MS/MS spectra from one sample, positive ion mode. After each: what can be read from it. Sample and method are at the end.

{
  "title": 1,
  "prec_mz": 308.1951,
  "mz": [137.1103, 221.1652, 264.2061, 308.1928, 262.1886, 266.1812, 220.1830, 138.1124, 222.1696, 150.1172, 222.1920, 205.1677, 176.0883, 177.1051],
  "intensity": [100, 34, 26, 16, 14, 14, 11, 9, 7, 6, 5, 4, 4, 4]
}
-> Best ion formula, uncertain: C16H26N3O3+. This scan alone may not settle the call. Much of the strong signal is not assigned to this ion. Eluted at 147 s.

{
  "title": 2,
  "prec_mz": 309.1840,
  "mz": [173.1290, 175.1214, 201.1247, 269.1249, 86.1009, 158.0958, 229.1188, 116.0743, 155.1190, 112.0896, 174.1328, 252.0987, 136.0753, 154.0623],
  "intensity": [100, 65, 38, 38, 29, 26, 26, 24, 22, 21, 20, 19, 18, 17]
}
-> By mass alone: 155.1190 C8H15N2O+. Eluted at 158 s.

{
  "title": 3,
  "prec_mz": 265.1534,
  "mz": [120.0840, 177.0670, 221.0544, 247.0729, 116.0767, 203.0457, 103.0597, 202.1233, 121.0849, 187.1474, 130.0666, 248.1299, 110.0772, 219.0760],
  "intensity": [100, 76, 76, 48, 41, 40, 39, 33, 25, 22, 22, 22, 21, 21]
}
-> Best ion formula, uncertain: C14H21N2O3+. Much of the strong signal is not assigned to this ion. Eluted at 175 s.

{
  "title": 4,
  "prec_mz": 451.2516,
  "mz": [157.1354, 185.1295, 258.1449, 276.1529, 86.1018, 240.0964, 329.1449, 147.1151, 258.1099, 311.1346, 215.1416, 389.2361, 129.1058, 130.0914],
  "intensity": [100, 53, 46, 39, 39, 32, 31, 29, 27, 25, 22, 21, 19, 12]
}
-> Unassigned. Eluted at 183 s.

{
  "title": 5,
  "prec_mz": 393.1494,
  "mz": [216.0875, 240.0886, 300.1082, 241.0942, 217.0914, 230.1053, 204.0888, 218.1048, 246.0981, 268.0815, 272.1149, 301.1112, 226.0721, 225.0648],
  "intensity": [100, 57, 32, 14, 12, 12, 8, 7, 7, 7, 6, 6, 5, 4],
  "ann": ["", "", "C14H14N5O3+", "", "", "", "C9H10N5O+", "C10H12N5O+", "", "", "", "", "", ""]
}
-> [M+H]+ of C16H20N6O6; best candidate, uncertain: COC(=O)NC(C(=O)OC)C(O)Cc1c(C)nc2n(C)c3nc[nH]c3c(=O)n12. Class: Carboxylic acids and derivatives. Eluted at 185 s.
Chance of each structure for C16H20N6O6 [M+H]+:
  COC(=O)NC(C(=O)OC)C(O)Cc1c(C)nc2n(C)c3nc[nH]c3c(=O)n12, p=0.63
  COC(=O)NC(CC(O)c1c(C)nc2n(C)c3nc[nH]c3c(=O)n12)C(=O)OC (in silico), p=0.03
  none of these, p=0.34

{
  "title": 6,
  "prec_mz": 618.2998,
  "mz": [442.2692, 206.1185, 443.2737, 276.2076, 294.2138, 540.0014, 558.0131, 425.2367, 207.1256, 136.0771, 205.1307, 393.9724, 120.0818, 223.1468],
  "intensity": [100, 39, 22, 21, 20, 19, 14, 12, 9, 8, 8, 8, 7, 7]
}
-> Neutral losses: C6H8O6 to 442.2692. By mass alone: 136.0771 C8H10NO+, 120.0818 C8H10N+. Eluted at 190 s.

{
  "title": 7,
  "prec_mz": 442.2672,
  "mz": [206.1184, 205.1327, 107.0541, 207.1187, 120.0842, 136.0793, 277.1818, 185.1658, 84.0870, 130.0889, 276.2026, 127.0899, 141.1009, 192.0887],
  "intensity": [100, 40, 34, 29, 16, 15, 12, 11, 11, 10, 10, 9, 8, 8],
  "ann": ["C12H16NO2+", "C12H17N2O+", "", "C16H15+", "", "", "C17H25O3+", "C10H21N2O+", "", "", "", "", "", ""]
}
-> Best ion formula, uncertain: C25H36N3O4+. This scan alone may not settle the call. Eluted at 202 s.

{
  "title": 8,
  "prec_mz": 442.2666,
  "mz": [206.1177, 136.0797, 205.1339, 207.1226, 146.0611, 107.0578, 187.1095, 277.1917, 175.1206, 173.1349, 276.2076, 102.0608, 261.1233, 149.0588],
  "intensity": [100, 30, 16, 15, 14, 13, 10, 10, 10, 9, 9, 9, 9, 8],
  "ann": ["C12H16NO2+", "", "C12H17N2O+", "", "C9H8NO+", "", "C8H15N2O3+", "C16H25N2O2+", "", "", "C16H26N3O+", "", "C14H17N2O3+", ""]
}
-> Best ion formula, uncertain: C25H36N3O4+. This scan alone may not settle the call. Eluted at 203 s.

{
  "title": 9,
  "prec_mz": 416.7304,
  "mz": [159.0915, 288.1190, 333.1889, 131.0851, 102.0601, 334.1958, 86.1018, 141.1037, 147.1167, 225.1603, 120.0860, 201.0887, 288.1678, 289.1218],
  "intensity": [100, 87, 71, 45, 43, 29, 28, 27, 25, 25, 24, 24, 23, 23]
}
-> By mass alone: 159.0915 C10H11N2+, 147.1167 C11H15+, 141.1037 C7H13N2O+. Possible markers: 159.0915 (tryptophan immonium). Eluted at 207 s.

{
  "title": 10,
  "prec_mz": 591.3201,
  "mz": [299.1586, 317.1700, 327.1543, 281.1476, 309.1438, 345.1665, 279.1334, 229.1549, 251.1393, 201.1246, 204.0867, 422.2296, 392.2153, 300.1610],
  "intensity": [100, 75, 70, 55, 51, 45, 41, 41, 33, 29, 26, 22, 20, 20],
  "ann": ["", "C14H25N2O6+", "C15H23N2O6+", "", "C15H21N2O5+", "C15H25N2O7+", "C14H19N2O4+", "C11H21N2O3+", "C13H19N2O3+", "C9H17N2O3+", "C8H14NO5+", "", "", ""]
}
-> Ion C26H47N4O11+, likely [M+H]+ of C26H46N4O11; structure open. Eluted at 209 s.

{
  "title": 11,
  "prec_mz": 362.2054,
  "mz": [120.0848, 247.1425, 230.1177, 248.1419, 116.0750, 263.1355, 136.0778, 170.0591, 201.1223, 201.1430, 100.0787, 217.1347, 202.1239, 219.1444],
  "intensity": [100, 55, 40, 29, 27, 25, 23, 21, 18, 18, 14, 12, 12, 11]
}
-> Ion C19H28N3O4+, likely [M+H]+ of C19H27N3O4; structure open. Much of the strong signal is not assigned to this ion. Eluted at 209 s.

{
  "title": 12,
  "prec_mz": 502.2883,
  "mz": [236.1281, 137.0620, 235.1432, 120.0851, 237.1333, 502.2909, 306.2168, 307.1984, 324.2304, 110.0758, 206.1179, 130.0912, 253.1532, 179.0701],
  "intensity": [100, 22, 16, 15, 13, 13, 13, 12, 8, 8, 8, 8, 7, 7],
  "ann": ["C13H18NO3+", "", "C13H19N2O2+", "", "", "C27H40N3O6+ (precursor)", "C17H28N3O2+", "", "", "", "C12H16NO2+", "", "", "C10H11O3+"]
}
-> Best ion formula, uncertain: C27H40N3O6+. Eluted at 211 s.
Chance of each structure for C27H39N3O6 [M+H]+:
  COc1cc(CCC(=O)NCCCN(CCCCN)C(=O)CCc2ccc(O)c(OC)c2)ccc1O (in silico), p=0.09
  COc1cc(CCC(=O)NCCCCNCCCNC(=O)CCc2ccc(O)c(OC)c2)ccc1O (in silico), p=0.04
  none of these, p=0.87

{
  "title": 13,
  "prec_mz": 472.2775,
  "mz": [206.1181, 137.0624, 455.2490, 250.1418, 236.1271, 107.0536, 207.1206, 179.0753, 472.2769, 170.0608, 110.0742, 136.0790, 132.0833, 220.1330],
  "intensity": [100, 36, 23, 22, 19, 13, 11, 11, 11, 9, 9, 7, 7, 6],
  "ann": ["C12H16NO2+", "", "", "C9H20N3O5+", "C13H18NO3+", "", "", "", "C26H38N3O5+ (precursor)", "C11H8NO+", "", "", "", "C13H18NO2+"]
}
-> Ion C26H38N3O5+, likely [M+H]+ of C26H37N3O5; structure open. Class: Phenols. Eluted at 213 s.
Chance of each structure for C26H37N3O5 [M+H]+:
  COc1cc(CCC(=O)NCCCCNCCCNC(=O)CCc2ccc(O)cc2)ccc1O (in silico), p=0.17
  COc1cc(CCC(=O)NCCCCNCCCNC(=O)CCc2cccc(O)c2)ccc1O (in silico), p=0.03
  none of these, p=0.80

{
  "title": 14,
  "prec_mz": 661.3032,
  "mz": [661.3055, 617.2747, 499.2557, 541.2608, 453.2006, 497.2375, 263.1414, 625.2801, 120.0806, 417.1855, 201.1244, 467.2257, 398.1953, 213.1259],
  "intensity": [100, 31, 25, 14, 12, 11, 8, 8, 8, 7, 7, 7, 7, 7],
  "ann": ["C30H46N4NaO11+ (precursor)", "", "", "", "", "", "", "", "C8H10N+", "", "", "", "", "C13H18NaO+"]
}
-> Ion C30H46N4NaO11+, likely [M+Na]+ of C30H46N4O11; structure open. This ion alone may not settle the call. Eluted at 214 s.

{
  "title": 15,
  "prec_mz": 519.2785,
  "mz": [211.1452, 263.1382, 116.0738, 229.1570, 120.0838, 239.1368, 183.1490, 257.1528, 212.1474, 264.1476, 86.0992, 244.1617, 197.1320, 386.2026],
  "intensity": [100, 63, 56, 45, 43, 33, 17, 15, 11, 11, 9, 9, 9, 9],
  "ann": ["C11H19N2O2+", "C14H19N2O3+", "", "C14H19N3+•", "", "", "C10H19N2O+", "", "", "C14H20N2O3+•", "", "", "C15H17+", ""]
}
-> Ion C26H39N4O7+, likely [M+H]+ of C26H38N4O7; structure open. Class: Carboxylic acids and derivatives. Eluted at 216 s.

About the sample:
Sample origin: Mus musculus
Mass spectrometer: maXis 4G
Sample: treatment: glycocholic acid gavage; extract: methanol-water (7:3); material: feces
Title: Bile acids gavage experiment
Keywords: bile acids, mice
Accession: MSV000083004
